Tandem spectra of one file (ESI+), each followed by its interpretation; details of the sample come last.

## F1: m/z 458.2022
441.180:31 423.166:95[C21H27O9+ loss of H2O + NH3] 405.192:20 405.152:100 395.172:38 387.187:23 387.140:42 381.155:21[C19H25O8+ loss of C2H7NO2] 377.159:72[C20H25O7+ loss of CH7NO3] 377.121:22 363.144:37[C19H23O7+ loss of C2H9NO3] 359.186:20 359.149:62 349.164:19 345.133:34[C19H21O6+] 341.138:34[C20H21O5+] 331.154:35[C19H23O5+] 317.139:31[C18H21O5+] 313.144:37[C19H21O4+] 299.128:28[C18H19O4+] 289.144:19[C17H21O4+] 271.133:19 203.107:19[C13H15O2+] 163.075:20[C10H11O2+] 123.081:19[C8H11O+] 109.065:23[C7H9O+] 107.086:19[C8H11+] 83.050:19[C5H7O+]
Interpretation: Ion C21H32NO10+, likely [M+NH4]+ of C21H28O10; structure open. Confidence 0.96. Eluted at 314 s.

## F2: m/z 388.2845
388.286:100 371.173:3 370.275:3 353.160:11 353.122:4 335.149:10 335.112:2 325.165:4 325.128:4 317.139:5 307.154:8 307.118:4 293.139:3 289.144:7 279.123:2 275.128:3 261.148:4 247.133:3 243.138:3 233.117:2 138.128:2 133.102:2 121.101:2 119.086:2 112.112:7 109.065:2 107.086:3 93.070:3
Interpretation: Ion formula probably C24H38NO3+. The call may need more than this one scan. Eluted at 329 s.

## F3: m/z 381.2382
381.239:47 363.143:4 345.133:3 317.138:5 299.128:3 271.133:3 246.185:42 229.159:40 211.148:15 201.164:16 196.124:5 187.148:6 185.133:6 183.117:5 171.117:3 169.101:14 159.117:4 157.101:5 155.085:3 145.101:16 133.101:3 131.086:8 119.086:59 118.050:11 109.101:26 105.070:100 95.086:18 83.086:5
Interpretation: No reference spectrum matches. Ranked ion formulas (unconfirmed): C20H33N2O5+ (score 0.62, explains 79%). If right, neutral C20H32N2O5, [M+H]+. Under C20H33N2O5+: fragments: 246.185 C16H24NO+, 229.159 C16H21O+, 201.164 C15H21+, 187.148 C14H19+, 185.133 C14H17+, 183.117 C14H15+, 169.101 C13H13+, 157.101 C12H13+, 131.086 C10H11+, 119.086 C9H11+, 118.050 C4H8NO3+, 109.101 C8H13+, 105.070 C8H9+, 95.086 C7H11+, 83.086 C6H11+. Eluted at 321 s.

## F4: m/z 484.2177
467.200:31 449.186:100 449.133:22 431.170:90 421.195:38[C18H31NO10+•] 421.145:20 413.157:42 403.178:73 403.137:23 389.161:25[C21H25O7+ loss of C2H9NO3] 385.164:57[C22H25O6+ loss of CH9NO4] 371.149:26[C21H23O6+] 367.154:32[C22H23O5+] 357.170:30[C21H25O5+] 343.155:22[C20H23O5+] 339.159:30[C21H23O4+] 311.165:25[C20H23O3+] 297.149:20 185.096:20[C13H13O+] 173.096:22[C12H13O+] 159.080:22[C11H11O+] 135.081:26[C9H11O+] 121.102:25 119.086:23[C9H11+] 109.065:25[C7H9O+] 107.086:21[C8H11+] 95.050:22[C6H7O+] 93.070:20[C7H9+]
Interpretation: The ion is C23H34NO10+. Confidence 0.95. Eluted at 330 s.

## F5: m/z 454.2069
454.207:21[precursor] 437.189:58 437.137:20 419.175:100 419.129:31 401.161:72[C22H25O7+ loss of 2 H2O + NH3] 401.120:26 391.182:35 391.138:26 383.150:30[C22H23O6+ loss of H9NO3] 377.162:23 373.166:66[C21H25O6+ loss of CH7NO3] 373.127:30 359.150:20[C20H23O6+ loss of C2H9NO3] 355.155:52[C21H23O5+ loss of CH9NO4] 345.166:18 345.136:19 337.144:23[C21H21O4+] 327.160:30[C20H23O4+] 327.124:18[C19H19O5+] 313.144:27[C19H21O4+] 309.149:21[C20H21O3+] 295.134:19[C19H19O3+] 267.139:18 157.101:18[C12H13+] 124.112:18 123.044:21[C7H7O2+] 105.070:25[C8H9+]
Interpretation: Ion C22H32NO9+, likely [M+NH4]+ of C22H28O9; structure open. Likely class: Prenol lipids. Confidence 0.93. Eluted at 313 s.

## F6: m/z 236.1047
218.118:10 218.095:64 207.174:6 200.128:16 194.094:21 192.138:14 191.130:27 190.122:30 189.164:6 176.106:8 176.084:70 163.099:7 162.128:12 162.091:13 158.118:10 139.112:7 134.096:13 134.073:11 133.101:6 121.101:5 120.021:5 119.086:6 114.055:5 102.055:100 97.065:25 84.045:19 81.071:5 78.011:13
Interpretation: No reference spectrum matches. Ranked ion formulas (unconfirmed): C10H19ClNO3+ (score 0.13, explains 70%). Losses from the precursor: H2O to 218.095, HCl to 200.128, C2H2O to 194.094, C2H4O2 to 176.084. By mass alone: 158.118 C8H16NO2+, 139.112 C9H15O+, 134.096 C9H12N+, 119.086 C9H11+, 114.055 C5H8NO2+, 102.055 C4H8NO2+, 97.065 C6H9O+, 84.045 C4H6NO+, 81.071 C6H9+. Often a marker: 84.045 (glutamate or glutamine fragment); isomers are possible. Eluted at 338 s.

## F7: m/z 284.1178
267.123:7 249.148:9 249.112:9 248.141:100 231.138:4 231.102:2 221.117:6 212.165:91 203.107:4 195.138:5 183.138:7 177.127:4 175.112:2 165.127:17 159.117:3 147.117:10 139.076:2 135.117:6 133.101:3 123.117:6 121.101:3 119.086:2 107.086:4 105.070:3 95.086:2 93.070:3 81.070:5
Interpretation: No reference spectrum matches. No confident formula. Losses from the precursor: HCl to 248.141. By mass alone: 165.127 C11H17O+, 147.117 C11H15+, 135.117 C10H15+, 123.117 C9H15+. Eluted at 333 s.

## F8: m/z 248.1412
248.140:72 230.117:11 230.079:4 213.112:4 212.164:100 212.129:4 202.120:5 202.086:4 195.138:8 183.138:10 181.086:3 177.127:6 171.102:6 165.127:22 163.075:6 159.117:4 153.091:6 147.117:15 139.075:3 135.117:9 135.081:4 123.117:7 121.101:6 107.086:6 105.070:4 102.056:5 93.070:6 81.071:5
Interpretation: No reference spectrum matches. No confident formula. Losses from the precursor: HCl to 212.164. By mass alone: 165.127 C11H17O+, 147.117 C11H15+, 135.117 C10H15+, 123.117 C9H15+, 107.086 C8H11+, 102.056 C4H8NO2+, 93.070 C7H9+, 81.071 C6H9+. Eluted at 331 s.

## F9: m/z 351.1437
351.143:100[precursor] 334.169:33 333.170:74 333.134:94[C18H21O6+ loss of H2O] 315.159:57 315.123:39[C18H19O5+ loss of 2 H2O] 305.175:34 305.139:70[C17H21O5+ loss of CH2O2] 287.164:53 287.128:75[C17H19O4+ loss of CH2O2 + H2O] 273.149:35[C17H21O3+ loss of CH2O4] 269.154:44 269.118:37[C17H17O3+ loss of CH6O4] 259.133:59[C16H19O3+ loss of C2H4O4] 245.116:41 243.138:35[C16H19O2+] 241.122:45 227.107:34[C15H15O2+] 217.122:37[C14H17O2+] 213.127:43[C15H17O+] 199.112:34[C14H15O+] 187.111:33[C13H15O+] 171.117:42[C13H15+] 161.096:34[C11H13O+] 159.117:37[C12H15+] 157.101:38[C12H13+] 145.101:38 119.086:40[C9H11+]
Interpretation: Ion C18H23O7+, likely [M+H]+ of C18H22O7; structure open. Confidence 0.86. Eluted at 340 s.

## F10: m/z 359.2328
359.235:100[precursor] 341.141:20 324.153:22 313.145:16 306.142:14 278.146:14 267.139:12[C18H19O2+ loss of C3H12N2O] 256.227:34 211.113:11[C15H15O+] 205.134:55[C12H17N2O+] 176.106:13 161.132:13[C12H17+] 161.096:24[C11H13O+] 149.096:25[C10H13O+] 143.085:13[C11H11+] 135.080:23[C9H11O+] 133.101:33 122.097:12[C8H12N+] 121.101:17 119.086:20[C9H11+] 109.065:15[C7H9O+] 107.086:29[C8H11+] 105.070:23[C8H9+] 97.065:13[C6H9O+] 95.086:17[C7H11+] 93.070:20[C7H9+] 91.055:12[C7H7+] 81.071:14[C6H9+]
Interpretation: Ion C21H31N2O3+, likely [M+H]+ of C21H30N2O3; structure open. This scan alone may not settle the call. Confidence 0.77. Eluted at 332 s.

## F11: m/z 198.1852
198.185:100[precursor] 180.138:8 180.111:19 169.159:43[C11H21O+ loss of CH3N] 163.148:9[C12H19+ loss of H2O + NH3] 162.100:6 156.110:52 155.107:12 152.106:17 151.148:20[C11H19+ loss of CH5NO] 138.101:5 136.120:8 134.105:10 126.100:7 125.133:27[C9H17+ loss of C3H7NO] 124.076:5 123.117:7[C9H15+ loss of C3H9NO] 121.101:5 110.105:15 109.102:25[C8H13+ loss of C4H11NO] 108.089:16 107.086:19[C8H11+ loss of C4H13NO] 95.086:85[C7H11+] 93.070:10[C7H9+] 86.097:10[C5H12N+] 85.065:24[C5H9O+] 83.086:10[C6H11+] 81.071:34[C6H9+]
Interpretation: Ion formula probably C12H24NO+. Confidence 0.79. Eluted at 317 s.

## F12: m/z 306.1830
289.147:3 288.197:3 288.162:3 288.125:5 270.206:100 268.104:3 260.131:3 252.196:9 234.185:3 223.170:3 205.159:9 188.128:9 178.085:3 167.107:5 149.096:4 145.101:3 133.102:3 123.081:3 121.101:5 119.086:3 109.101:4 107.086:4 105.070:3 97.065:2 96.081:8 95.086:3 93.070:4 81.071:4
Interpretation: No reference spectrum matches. No confident formula. Losses from the precursor: HCl to 270.206. By mass alone: 96.081 C6H10N+. Eluted at 332 s.

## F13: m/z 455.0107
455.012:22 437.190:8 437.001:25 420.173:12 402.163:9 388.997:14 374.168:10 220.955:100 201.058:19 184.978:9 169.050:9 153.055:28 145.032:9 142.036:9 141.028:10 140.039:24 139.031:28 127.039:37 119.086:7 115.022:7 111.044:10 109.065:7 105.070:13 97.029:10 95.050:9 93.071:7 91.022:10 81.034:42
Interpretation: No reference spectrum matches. No confident formula. Losses from the precursor: H2O to 437.001. By mass alone: 169.050 C8H9O4+, 153.055 C8H9O3+, 127.039 C6H7O3+, 119.086 C9H11+, 111.044 C6H7O2+, 109.065 C7H9O+, 105.070 C8H9+, 97.029 C5H5O2+, 95.050 C6H7O+, 93.071 C7H9+, 81.034 C5H5O+. Eluted at 326 s.

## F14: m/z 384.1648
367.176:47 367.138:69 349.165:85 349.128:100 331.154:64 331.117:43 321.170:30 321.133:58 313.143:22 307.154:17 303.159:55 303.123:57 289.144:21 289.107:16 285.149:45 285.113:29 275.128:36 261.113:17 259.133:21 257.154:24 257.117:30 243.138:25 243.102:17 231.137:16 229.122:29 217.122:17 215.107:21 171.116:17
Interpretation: Ion C18H26NO8+, likely [M+NH4]+ of C18H22O8; structure open. Eluted at 324 s.

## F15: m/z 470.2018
470.196:15 453.176:32[C22H29O10+ loss of NH3] 435.164:100 417.195:21 417.150:60 407.173:34 399.190:16[C19H29NO8+•] 399.139:27 389.159:69[C21H25O7+ loss of CH7NO3] 375.143:23 371.187:19 371.149:50 361.165:18[C20H25O6+] 357.132:18 353.138:22[C21H21O5+] 343.154:38[C20H23O5+] 329.138:22[C19H21O5+] 327.159:15[C20H23O4+] 325.143:29 311.128:18[C19H19O4+] 301.144:16[C18H21O4+] 297.149:15[C19H21O3+] 283.133:18 241.122:15[C16H17O2+] 215.106:17[C14H15O2+] 173.096:16[C12H13O+] 161.096:15[C11H13O+] 119.085:17[C9H11+]
Interpretation: Ion C22H32NO10+, likely [M+NH4]+ of C22H28O10; structure open. Confidence 0.95. Eluted at 313 s.

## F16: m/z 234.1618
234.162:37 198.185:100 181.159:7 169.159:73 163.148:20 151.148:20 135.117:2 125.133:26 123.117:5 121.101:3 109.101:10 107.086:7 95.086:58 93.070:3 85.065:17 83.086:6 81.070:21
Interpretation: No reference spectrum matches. No confident formula. Losses from the precursor: HCl to 198.185. By mass alone: 151.148 C11H19+, 125.133 C9H17+, 109.101 C8H13+, 107.086 C8H11+, 95.086 C7H11+, 85.065 C5H9O+, 83.086 C6H11+, 81.070 C6H9+. Eluted at 317 s.

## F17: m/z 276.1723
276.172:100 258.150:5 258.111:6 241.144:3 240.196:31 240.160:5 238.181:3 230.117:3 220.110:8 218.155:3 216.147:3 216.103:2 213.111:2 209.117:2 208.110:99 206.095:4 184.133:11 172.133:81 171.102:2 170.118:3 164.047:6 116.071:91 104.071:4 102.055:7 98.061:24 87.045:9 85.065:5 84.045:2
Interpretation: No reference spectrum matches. No confident formula. Losses from the precursor: HCl to 240.196, C5H8 to 208.110. By mass alone: 172.133 C9H18NO2+, 116.071 C5H10NO2+, 102.055 C4H8NO2+, 98.061 C5H8NO+, 87.045 C4H7O2+. Eluted at 324 s.

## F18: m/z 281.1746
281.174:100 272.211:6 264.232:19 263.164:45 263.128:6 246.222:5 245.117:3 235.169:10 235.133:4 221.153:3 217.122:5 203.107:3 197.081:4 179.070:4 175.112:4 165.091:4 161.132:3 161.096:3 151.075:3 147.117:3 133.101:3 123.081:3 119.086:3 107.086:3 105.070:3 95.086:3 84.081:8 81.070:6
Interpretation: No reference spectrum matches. No confident formula. Losses from the precursor: H2O to 263.164, CH2O2 to 235.169. By mass alone: 123.081 C8H11O+, 119.086 C9H11+, 107.086 C8H11+, 105.070 C8H9+, 95.086 C7H11+, 84.081 C5H10N+, 81.070 C6H9+. Often a marker: 84.081 (lysine or pipecolate immonium); isomers are possible. Eluted at 338 s.

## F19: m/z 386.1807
369.154:50 351.180:16 351.143:100 351.107:11 333.171:19 333.134:63[C18H21O6+ loss of 2 H2O + NH3] 323.150:47[C17H23O6+ loss of CH5NO2] 315.160:14 315.123:19[C18H19O5+ loss of H9NO3] 309.134:16[C16H21O6+ loss of C2H7NO2] 305.175:12 305.139:65[C17H21O5+ loss of CH7NO3] 291.123:22[C16H19O5+ loss of C2H9NO3] 287.164:12 287.129:41[C17H19O4+ loss of CH9NO4] 277.144:24[C16H21O4+] 273.113:16[C16H17O4+] 263.129:16[C15H19O4+] 261.149:12[C16H21O3+] 259.134:34[C16H19O3+] 245.117:22[C15H17O3+] 243.138:14 241.123:14[C16H17O2+] 231.138:16[C15H19O2+] 231.102:12 217.122:18[C14H17O2+] 213.128:12[C15H17O+] 203.106:14[C13H15O2+]
Interpretation: Ion C18H28NO8+, likely [M+NH4]+ of C18H24O8; structure open. Confidence 0.99. Eluted at 317 s.

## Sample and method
Source given for the study: environmental samples
Acquired on: Q Exactive
Preparation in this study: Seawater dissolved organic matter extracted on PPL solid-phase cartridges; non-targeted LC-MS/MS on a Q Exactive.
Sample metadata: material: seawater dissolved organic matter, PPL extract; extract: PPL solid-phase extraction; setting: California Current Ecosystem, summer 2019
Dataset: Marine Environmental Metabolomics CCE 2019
